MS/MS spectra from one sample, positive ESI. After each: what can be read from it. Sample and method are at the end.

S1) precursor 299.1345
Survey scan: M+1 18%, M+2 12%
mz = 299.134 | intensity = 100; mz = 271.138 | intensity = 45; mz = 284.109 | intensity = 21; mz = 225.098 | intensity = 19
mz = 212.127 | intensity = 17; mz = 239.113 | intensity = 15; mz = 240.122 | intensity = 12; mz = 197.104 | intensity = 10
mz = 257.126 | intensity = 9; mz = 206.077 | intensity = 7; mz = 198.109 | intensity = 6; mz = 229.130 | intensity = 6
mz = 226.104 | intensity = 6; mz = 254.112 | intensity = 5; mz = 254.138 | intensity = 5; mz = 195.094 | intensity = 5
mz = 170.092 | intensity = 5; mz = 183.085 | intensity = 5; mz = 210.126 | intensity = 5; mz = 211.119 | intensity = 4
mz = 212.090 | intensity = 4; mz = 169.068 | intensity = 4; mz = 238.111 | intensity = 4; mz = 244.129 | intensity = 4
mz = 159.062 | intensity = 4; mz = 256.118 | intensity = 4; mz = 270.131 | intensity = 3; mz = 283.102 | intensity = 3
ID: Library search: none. Formula: undetermined. Precursor loses CO to 271.138, CH3NO to 254.112, C2H4O2 to 239.113, C5H7NO3 to 170.092. Retention 10.0 min. Energy setting: 21.

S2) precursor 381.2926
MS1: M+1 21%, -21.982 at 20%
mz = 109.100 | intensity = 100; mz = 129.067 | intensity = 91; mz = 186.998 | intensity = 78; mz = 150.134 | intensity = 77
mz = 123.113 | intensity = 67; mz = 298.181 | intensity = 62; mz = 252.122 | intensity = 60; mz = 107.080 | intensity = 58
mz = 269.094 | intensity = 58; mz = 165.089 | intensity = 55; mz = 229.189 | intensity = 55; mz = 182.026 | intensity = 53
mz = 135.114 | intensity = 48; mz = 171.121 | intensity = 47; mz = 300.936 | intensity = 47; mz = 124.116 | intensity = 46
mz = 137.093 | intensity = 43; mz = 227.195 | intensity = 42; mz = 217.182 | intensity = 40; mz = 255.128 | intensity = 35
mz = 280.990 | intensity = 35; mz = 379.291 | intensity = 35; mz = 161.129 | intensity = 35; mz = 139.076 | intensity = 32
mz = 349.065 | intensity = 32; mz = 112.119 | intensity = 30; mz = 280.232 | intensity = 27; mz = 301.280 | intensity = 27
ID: Ion formula probably C21H42NaO4+. This ion alone may not settle the call. Much of the strong signal is not assigned to this ion. Retention 9.6 min. Energy setting: 28.

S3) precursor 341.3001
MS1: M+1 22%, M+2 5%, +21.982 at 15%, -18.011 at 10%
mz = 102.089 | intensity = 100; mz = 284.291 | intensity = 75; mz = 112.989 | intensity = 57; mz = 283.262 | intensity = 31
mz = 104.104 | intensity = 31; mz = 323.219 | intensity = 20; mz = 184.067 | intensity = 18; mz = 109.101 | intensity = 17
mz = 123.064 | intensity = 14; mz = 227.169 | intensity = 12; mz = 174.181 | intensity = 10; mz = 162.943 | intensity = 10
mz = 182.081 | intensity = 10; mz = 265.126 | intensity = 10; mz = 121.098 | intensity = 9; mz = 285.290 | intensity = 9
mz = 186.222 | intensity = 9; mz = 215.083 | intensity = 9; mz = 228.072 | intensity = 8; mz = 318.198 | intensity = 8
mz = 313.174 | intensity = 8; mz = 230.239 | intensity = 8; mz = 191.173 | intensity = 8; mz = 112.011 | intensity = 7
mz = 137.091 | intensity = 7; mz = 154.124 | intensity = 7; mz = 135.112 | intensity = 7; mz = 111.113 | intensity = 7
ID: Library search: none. Formula: undetermined. Fragments with one fitting formula: 109.101 C8H13+. Retention 9.5 min. Energy setting: 25.

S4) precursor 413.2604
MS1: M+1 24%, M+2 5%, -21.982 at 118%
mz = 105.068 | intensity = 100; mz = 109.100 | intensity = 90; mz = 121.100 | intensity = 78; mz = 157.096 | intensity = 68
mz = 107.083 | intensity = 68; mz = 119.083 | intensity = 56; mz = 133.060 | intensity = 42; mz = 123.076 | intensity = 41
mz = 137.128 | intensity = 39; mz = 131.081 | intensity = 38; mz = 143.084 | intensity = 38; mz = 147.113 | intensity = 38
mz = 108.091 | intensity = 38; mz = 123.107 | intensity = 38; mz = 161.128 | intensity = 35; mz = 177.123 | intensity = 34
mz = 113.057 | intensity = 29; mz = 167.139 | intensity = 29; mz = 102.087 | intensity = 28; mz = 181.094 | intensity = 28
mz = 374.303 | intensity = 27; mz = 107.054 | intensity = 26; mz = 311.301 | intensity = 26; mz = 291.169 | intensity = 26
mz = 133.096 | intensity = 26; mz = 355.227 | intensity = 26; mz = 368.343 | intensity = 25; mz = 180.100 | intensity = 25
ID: Ion formula probably C24H38NaO4+. This scan alone may not settle the call. Retention 10.0 min. Energy setting: 30.6.

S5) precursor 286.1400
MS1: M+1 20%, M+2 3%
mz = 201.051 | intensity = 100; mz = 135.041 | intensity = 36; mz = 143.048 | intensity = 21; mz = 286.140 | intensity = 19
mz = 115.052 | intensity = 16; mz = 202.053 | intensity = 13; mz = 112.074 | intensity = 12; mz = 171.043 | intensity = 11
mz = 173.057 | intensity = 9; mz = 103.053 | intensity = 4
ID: The ion is C17H20NO3+. This scan alone may not settle the call. Much of the strong signal is not assigned to this ion. Retention 9.7 min. Energy setting: 20.

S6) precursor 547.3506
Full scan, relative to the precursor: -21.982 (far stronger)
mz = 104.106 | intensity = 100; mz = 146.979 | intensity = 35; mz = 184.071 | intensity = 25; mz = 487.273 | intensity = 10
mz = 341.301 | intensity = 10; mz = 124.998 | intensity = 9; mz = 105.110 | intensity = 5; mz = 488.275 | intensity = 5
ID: Ion formula probably C26H54NNaO7P+. The selected precursor is its M+1 isotope peak. Retention 9.6 min. Energy setting: 41.

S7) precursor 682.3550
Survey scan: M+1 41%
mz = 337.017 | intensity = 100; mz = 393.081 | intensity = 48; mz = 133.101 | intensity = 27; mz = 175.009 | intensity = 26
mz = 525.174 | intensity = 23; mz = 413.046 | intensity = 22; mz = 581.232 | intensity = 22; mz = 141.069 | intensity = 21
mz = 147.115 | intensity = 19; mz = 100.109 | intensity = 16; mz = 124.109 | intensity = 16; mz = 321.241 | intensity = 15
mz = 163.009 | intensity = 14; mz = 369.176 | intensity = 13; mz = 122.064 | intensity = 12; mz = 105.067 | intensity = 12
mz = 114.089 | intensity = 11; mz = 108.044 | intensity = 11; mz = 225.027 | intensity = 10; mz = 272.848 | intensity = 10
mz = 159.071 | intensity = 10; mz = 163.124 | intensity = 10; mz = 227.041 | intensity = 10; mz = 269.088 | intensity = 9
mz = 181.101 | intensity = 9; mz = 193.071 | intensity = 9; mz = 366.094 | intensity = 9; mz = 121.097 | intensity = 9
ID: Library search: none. Formula: undetermined. Fragments with one fitting formula: 147.115 C11H15+, 141.069 C11H9+, 133.101 C10H13+, 108.044 C6H6NO+. Retention 9.7 min. Energy setting: 52.

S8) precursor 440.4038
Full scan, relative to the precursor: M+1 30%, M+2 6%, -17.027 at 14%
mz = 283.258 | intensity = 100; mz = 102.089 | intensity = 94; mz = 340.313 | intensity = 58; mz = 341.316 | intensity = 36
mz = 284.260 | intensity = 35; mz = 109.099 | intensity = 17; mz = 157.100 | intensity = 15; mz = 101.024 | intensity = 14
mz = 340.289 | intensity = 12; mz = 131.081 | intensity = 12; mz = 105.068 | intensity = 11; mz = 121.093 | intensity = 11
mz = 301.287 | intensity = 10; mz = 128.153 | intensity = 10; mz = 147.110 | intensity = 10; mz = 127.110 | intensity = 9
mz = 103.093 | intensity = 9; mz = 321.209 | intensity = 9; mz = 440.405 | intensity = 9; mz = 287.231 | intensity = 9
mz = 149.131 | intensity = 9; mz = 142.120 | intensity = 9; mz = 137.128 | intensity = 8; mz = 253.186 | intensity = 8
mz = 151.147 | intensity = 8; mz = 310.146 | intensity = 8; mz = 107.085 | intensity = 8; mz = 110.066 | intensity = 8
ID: Ion formula probably C27H54NO3+. This scan alone may not settle the call. Much of the strong signal is not assigned to this ion. Retention 9.7 min. Energy setting: 33.

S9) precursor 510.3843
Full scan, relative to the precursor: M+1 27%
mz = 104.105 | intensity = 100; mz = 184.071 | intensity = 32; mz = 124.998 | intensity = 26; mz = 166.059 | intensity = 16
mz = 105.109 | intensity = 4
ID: Probably LPC O-18:0, C26H56NO6P, as [M+H]+. Retention 9.9 min. Energy setting: 38.

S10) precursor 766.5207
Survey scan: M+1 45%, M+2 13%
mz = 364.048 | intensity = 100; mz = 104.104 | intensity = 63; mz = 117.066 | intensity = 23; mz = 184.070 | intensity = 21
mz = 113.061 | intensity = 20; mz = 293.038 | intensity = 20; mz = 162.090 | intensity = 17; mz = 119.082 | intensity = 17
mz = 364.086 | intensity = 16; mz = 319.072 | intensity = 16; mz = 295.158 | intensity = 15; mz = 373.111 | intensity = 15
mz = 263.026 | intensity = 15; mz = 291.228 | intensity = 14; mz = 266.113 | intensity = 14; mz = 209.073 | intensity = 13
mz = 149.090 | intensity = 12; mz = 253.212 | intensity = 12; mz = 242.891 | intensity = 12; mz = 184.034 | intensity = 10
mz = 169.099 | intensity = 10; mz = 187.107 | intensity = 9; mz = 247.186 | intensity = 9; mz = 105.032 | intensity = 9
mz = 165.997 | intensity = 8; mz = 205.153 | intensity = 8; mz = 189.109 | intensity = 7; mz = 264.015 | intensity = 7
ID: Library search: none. Formula: undetermined. Fragments with one fitting formula: 169.099 C13H13+, 149.090 C5H13N2O3+. Retention 9.5 min. Energy setting: 59.

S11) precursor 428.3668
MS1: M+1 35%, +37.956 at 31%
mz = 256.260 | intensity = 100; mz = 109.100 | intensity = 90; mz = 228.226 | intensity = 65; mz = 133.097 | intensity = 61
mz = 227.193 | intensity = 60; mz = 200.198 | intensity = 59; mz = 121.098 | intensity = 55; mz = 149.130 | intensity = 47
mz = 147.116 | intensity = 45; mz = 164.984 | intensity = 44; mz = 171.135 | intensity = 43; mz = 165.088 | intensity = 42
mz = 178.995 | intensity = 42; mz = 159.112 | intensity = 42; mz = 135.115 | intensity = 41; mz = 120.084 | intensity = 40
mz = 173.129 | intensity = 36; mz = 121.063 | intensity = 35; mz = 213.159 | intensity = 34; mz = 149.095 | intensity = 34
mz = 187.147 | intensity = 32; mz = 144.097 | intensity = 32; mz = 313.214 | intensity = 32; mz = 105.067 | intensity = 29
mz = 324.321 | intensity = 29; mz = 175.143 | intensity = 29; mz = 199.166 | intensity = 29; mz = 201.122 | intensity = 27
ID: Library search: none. Formula: undetermined. Fragments with one fitting formula: 149.095 C10H13O+, 147.116 C11H15+, 109.100 C8H13+. Retention 9.7 min. Energy setting: 32.

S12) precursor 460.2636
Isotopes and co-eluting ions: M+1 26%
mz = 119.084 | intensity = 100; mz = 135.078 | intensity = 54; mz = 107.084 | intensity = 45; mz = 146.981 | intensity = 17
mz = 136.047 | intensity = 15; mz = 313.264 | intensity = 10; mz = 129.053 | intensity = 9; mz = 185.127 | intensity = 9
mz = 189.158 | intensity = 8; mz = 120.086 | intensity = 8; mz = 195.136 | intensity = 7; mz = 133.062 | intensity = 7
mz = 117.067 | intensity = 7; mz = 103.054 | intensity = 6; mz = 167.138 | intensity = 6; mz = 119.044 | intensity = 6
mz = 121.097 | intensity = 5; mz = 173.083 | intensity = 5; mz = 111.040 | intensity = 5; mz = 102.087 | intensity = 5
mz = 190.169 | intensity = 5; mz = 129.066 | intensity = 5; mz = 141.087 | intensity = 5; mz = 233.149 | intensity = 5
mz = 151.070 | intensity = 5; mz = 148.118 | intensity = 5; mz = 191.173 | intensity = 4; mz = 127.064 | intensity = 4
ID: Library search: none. Formula: undetermined. Fragments with one fitting formula: 119.084 C9H11+, 107.084 C8H11+, 103.054 C8H7+. Retention 9.4 min. Energy setting: 34.

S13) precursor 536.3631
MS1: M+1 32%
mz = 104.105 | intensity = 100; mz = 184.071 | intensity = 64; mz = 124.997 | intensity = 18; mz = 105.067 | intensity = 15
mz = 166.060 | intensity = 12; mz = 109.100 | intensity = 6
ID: Ion C27H55NO7P+, likely [M+H]+ of C27H54NO7P; structure open. Retention 9.5 min. Energy setting: 40.

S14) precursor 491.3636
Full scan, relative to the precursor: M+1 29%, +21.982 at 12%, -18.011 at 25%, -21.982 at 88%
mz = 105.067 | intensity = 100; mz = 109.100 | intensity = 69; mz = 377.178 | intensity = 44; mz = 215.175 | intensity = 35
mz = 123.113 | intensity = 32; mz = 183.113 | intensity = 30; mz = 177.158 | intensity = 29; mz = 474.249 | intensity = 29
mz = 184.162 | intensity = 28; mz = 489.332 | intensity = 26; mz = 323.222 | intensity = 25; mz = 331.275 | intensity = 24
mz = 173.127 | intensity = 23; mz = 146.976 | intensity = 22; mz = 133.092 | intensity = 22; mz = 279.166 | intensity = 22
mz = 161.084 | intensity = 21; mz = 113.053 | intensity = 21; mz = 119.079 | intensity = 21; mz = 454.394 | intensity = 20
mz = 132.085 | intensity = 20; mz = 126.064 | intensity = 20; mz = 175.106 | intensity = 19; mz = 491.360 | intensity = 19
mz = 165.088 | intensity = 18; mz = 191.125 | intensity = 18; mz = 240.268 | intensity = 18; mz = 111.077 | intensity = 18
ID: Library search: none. Formula: undetermined. Fragments with one fitting formula: 109.100 C8H13+. Retention 9.9 min. Energy setting: 37.

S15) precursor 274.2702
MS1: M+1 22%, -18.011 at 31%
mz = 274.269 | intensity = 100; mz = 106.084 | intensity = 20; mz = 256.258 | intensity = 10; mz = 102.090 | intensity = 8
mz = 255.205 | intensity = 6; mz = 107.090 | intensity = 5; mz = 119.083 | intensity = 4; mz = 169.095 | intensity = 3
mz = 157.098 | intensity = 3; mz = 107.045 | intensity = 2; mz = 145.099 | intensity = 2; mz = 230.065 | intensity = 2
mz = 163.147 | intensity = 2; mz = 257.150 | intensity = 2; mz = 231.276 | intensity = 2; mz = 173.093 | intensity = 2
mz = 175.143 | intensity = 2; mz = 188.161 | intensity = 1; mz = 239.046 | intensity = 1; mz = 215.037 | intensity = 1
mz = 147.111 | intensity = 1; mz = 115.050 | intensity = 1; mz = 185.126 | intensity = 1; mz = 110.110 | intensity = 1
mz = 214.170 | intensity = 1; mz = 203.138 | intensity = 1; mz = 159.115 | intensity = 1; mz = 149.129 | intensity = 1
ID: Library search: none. Formula: undetermined. Precursor loses H2O to 256.258. Retention 9.5 min. Energy setting: 19.

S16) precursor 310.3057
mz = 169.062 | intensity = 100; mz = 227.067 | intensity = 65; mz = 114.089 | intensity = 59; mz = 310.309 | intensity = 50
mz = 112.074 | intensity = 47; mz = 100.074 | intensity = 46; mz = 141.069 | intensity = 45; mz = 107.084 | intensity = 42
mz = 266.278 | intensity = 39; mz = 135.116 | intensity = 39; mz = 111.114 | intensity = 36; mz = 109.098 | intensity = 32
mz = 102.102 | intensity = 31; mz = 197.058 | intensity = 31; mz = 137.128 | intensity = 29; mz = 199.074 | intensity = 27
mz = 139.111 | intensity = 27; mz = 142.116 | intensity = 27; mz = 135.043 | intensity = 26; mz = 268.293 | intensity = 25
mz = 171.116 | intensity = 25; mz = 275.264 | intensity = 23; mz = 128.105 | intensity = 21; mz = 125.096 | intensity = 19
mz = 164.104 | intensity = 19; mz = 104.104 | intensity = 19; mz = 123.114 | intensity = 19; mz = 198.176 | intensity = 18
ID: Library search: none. Formula: undetermined. Fragments with one fitting formula: 107.084 C8H11+, 102.102 C4H12N3+. Retention 9.5 min. Energy setting: 22.

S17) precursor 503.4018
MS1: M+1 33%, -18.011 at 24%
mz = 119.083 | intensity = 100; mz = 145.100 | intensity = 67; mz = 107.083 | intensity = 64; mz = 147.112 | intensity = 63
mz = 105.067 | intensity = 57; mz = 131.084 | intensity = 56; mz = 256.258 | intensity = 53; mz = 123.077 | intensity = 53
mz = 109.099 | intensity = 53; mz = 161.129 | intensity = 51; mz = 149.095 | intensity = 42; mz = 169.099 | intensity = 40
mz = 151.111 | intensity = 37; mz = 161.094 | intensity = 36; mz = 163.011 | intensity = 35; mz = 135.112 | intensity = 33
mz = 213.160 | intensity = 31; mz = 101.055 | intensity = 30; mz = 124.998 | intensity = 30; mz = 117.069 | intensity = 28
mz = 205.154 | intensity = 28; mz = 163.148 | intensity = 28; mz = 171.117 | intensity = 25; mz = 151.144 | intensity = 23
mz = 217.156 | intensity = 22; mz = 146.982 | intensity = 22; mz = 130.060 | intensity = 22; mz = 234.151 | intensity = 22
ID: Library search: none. Formula: undetermined. Fragments with one fitting formula: 163.148 C12H19+, 151.111 C10H15O+, 145.100 C11H13+, 131.084 C10H11+, 117.069 C9H9+. Retention 10.0 min. Energy setting: 38.

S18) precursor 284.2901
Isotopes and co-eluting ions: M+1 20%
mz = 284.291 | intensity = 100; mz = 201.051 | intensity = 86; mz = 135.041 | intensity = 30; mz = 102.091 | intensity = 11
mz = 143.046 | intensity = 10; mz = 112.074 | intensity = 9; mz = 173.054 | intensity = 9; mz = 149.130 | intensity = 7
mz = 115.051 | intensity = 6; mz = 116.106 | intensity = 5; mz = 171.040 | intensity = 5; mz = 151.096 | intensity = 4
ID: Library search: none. Formula: undetermined. Retention 9.5 min. Energy setting: 20.

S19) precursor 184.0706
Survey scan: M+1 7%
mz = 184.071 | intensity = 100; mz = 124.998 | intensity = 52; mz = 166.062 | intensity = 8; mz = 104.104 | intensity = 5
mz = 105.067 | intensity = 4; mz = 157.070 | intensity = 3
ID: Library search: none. Ranked ion formulas (unconfirmed): C7H10N3O3+ (score 0.74, explains 30%). Top candidate: [M+H]+ of C7H9N3O3. Precursor loses C3H9N to 124.998. Retention 9.9 min. Energy setting: 12.

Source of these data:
Sample origin: Homo sapiens
MS platform: Agilent 6550 QTOF
This injection: material: follicular fluid; method: RPLC positive mode; sample source: Follicular fluid; fertility status: Control
Project: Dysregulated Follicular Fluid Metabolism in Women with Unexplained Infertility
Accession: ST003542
